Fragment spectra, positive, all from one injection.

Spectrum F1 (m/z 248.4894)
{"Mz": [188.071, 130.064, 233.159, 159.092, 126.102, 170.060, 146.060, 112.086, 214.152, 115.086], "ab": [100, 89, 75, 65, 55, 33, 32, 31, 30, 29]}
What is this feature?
Not annotated. RT 4.6 min.

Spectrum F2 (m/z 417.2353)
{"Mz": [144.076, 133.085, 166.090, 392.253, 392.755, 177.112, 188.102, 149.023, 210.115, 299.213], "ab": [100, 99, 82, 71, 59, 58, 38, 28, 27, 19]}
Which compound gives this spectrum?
Likely formula C23H32N2O5 ([M+H]+, ion C23H33N2O5+). (p = 0.78). RT 5.6 min.
Peak assignments: 149.023: C8H5O3+; 299.213: C19H27N2O+

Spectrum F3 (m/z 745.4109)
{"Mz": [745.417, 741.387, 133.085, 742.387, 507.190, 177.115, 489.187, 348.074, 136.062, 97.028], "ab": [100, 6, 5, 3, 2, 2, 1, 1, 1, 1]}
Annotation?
Tentative composition C32H66NaO17+. This ion alone may not settle the call. RT 5.4 min.

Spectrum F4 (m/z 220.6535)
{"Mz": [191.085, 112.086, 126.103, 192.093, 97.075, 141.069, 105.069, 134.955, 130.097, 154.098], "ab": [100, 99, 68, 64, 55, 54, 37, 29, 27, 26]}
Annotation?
Unknown. RT 4.7 min.

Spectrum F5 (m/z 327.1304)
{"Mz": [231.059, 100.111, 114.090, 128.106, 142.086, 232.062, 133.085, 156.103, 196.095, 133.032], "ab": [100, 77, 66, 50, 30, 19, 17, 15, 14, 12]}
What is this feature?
Tentative composition C13H24N2NaO4S+. This ion alone may not settle the call. (p = 0.56). RT 5.2 min.
Peak assignments: 100.111: C6H14N+; 114.090: C6H12NO+; 128.106: C7H14NO+; 133.032: C5H9O2S+; 142.086: C7H12NO2+; 156.103: C8H14NO2+

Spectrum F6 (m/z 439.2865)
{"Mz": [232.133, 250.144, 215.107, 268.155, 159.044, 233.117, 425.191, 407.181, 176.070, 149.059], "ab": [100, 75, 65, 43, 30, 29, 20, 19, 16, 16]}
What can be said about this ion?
Tentative composition C22H39N4O5+. (p = 0.59). RT 5.2 min.
Peak assignments: 149.059: C9H9O2+; 159.044: C10H7O2+; 176.070: C10H10NO2+; 215.107: C14H15O2+; 232.133: C14H18NO2+; 233.117: C14H17O3+; 250.144: C14H20NO3+; 268.155: C14H22NO4+

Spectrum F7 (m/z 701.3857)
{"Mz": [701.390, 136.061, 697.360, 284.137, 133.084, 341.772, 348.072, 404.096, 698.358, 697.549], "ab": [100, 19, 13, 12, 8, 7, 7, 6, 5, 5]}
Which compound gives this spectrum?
Tentative composition C30H62NaO16+. This ion alone may not settle the call. RT 5.4 min.

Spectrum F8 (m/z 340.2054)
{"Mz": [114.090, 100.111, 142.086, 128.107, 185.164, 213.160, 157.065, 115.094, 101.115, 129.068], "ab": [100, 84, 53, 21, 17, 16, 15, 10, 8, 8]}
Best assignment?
Fragments with one fitting formula: 100.111 C6H14N+. RT 5.4 min.

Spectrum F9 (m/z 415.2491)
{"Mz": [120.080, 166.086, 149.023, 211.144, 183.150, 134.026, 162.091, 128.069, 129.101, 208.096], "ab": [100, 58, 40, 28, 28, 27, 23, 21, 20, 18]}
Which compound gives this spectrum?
No confident match or formula. RT 4.5 min.

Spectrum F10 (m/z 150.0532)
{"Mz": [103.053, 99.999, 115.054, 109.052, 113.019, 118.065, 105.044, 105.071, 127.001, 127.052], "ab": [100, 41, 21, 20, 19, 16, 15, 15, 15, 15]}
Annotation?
Tentative composition C8H8NO2+. Some main peaks are unassigned, so the spectrum may be mixed. RT 5.2 min.

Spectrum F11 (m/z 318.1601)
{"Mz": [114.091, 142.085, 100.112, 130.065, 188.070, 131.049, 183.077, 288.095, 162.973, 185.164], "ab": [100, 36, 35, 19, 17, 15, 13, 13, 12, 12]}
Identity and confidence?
Fragments with one fitting formula: 100.112 C6H14N+. RT 5.1 min.

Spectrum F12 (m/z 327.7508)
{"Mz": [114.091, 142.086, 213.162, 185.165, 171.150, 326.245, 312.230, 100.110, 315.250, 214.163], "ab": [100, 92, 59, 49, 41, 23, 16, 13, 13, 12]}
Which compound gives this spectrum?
Fragments with one fitting formula: 100.110 C6H14N+. RT 4.8 min.

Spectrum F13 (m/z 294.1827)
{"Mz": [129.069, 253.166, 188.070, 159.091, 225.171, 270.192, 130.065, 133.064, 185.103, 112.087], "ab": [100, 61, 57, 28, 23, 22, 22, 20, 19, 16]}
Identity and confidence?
Unknown. RT 4.9 min.

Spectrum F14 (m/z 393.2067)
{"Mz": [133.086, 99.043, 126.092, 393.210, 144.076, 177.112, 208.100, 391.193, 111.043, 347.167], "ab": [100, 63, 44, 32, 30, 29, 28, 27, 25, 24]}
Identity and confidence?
Mass differences fit C2H6O to 347.167. RT 5.3 min.

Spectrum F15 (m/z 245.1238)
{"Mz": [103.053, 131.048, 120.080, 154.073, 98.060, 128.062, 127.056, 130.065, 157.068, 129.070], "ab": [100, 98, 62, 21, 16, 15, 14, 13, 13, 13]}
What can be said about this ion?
Tentative composition C14H17N2O2+. This scan alone may not settle the call. (p = 0.64). RT 5.4 min.
Peak assignments: 98.060: C5H8NO+; 103.053: C8H7+; 120.080: C8H10N+; 129.070: C10H9+; 130.065: C9H8N+; 131.048: C9H7O+

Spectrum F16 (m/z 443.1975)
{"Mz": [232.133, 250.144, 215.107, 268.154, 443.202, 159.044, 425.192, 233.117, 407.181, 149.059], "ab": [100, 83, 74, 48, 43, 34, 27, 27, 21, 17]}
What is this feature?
Likely Amicoumacin B, CC(C)CC(NC(=O)C(O)C(O)C(N)CC(=O)O)C(O)Cc1cccc(O)c1C(=O)O (C20H30N2O9, [M+H]+). Class: Carboxylic acids and derivatives. (p = 0.74). RT 5.1 min.
Ranked candidates for C20H30N2O9 [M+H]+: Amicoumacin B, CC(C)CC(NC(=O)C(O)C(O)C(N)CC(=O)O)C(O)Cc1cccc(O)c1C(=O)O: 74%; something else: 26%
Peak assignments: 149.059: C9H9O2+; 159.044: C10H7O2+; 215.107: C14H15O2+; 232.133: C14H18NO2+; 233.117: C14H17O3+; 250.144: C14H20NO3+; 268.154: C14H22NO4+; 407.181: C20H27N2O7+ (2 H2O lost); 425.192: C20H29N2O8+ (H2O lost); 443.202: C20H31N2O9+ precursor

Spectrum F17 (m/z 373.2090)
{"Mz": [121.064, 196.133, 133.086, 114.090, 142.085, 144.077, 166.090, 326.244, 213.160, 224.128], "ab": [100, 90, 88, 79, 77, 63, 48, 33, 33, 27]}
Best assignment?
Unassigned. RT 5.4 min.

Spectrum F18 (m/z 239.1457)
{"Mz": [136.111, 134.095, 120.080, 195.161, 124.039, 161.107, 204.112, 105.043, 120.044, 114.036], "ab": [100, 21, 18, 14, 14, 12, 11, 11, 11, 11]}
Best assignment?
Tentative composition C11H19N4O2+. The call may need more than this one scan. (p = 0.60). RT 4.5 min.
Peak assignments: 105.043: C6H5N2+; 120.044: C7H6NO+; 120.080: C8H10N+; 124.039: C6H6NO2+; 134.095: C9H12N+; 136.111: C9H14N+; 161.107: C10H13N2+ (CH6N2O2 lost); 195.161: C10H19N4+ (CO2 lost); 204.112: C11H14N3O+ (H2O + NH3 lost)

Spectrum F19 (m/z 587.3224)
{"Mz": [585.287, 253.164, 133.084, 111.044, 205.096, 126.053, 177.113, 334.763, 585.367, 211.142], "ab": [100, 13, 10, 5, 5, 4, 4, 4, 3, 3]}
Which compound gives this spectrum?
Tentative composition C26H51O14+. This scan alone may not settle the call. Some main peaks are unassigned, so the spectrum may be mixed. RT 4.9 min.

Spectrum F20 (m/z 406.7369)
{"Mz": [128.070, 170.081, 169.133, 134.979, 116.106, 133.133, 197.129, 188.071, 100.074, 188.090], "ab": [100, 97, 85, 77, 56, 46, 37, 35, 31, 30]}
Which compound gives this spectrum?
Fragments with one fitting formula: 133.133 C6H17N2O+. RT 4.4 min.

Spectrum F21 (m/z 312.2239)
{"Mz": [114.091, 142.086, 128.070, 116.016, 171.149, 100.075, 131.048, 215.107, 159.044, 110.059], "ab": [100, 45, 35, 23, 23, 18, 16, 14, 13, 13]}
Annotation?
No annotation. RT 4.9 min.

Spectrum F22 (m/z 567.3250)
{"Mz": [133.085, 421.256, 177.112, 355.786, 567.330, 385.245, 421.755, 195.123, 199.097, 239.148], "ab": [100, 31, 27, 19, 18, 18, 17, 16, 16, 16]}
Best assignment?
Formula candidates: C27H52O10P+ 0.08. RT 5.7 min.

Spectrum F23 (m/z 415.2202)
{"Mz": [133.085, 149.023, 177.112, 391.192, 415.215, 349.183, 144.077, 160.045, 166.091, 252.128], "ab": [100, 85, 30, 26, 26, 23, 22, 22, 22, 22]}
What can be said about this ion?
Unassigned. RT 5.5 min.

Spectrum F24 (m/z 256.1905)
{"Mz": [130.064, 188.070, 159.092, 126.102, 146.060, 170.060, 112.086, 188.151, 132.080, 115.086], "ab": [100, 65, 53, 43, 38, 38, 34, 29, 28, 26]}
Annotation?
No annotation. RT 4.7 min.

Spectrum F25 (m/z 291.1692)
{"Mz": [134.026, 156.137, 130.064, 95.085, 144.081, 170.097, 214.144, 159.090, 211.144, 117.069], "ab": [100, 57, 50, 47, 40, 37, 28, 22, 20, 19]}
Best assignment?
Likely formula C16H22N2O3 ([M+H]+, ion C16H23N2O3+). (p = 0.73). RT 5.1 min.
Peak assignments: 95.085: C7H11+; 117.069: C9H9+; 130.064: C9H8N+; 144.081: C10H10N+; 156.137: C9H18NO+; 159.090: C10H11N2+; 170.097: C12H12N+; 211.144: C11H19N2O2+ (C5H4O lost); 214.144: C11H20NO3+ (C5H3N lost)

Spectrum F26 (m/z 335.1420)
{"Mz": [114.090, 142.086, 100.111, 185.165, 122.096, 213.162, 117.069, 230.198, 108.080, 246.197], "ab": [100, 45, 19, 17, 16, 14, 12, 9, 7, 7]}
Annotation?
[M+H]+ of C14H26N2O3S2; best candidate, uncertain: Lipoyllysine, NC(CCCCNC(=O)CCCCC1CCSS1)C(=O)O. This scan alone may not settle the call. (p = 0.62). RT 5.1 min.
Ranked candidates for C14H26N2O3S2 [M+H]+: Lipoyllysine, NC(CCCCNC(=O)CCCCC1CCSS1)C(=O)O: 62%; something else: 38%
Peak assignments: 100.111: C6H14N+; 108.080: C7H10N+; 114.090: C6H12NO+; 117.069: C9H9+; 122.096: C8H12N+; 142.086: C7H12NO2+; 185.165: C10H21N2O+

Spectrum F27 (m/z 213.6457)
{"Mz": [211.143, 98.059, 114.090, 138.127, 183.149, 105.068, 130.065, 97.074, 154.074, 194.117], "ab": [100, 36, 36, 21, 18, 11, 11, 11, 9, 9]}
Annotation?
Unassigned. RT 4.6 min.

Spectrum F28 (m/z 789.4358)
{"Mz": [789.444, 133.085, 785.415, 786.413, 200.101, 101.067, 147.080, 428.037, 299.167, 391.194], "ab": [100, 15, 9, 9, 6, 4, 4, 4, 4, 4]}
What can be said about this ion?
Tentative composition C41H66NaO13+. RT 5.6 min.

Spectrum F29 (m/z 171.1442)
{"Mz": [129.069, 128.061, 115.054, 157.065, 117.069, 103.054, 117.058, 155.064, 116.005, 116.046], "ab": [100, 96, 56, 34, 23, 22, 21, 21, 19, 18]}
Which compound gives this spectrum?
Not annotated. RT 4.9 min.

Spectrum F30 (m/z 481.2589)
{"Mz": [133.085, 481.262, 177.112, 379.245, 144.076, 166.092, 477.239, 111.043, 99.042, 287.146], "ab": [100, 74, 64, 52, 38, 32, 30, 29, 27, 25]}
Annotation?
[M+Na]+ of C20H42O11; best candidate, uncertain: decaethylene glycol, OCCOCCOCCOCCOCCOCCOCCOCCOCCOCCO. This scan alone may not settle the call. (p = 0.68). RT 5.7 min.
Ranked candidates for C20H42O11 [M+Na]+: decaethylene glycol, OCCOCCOCCOCCOCCOCCOCCOCCOCCOCCO: 68%; something else: 32%
Peak assignments: 111.043: C6H7O2+; 287.146: C12H24NaO6+; 481.262: C20H42NaO11+ precursor

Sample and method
Organism or sample type: Photorhabdus or Xenorhabdus
Acquired on: impact
Preparation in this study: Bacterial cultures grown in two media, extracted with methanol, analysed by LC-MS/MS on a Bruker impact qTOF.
Extract: methanol
Material: bacterial culture extract
Method: Bruker impact qTOF LC-MS/MS
Project: PhotoXeno Thai screen
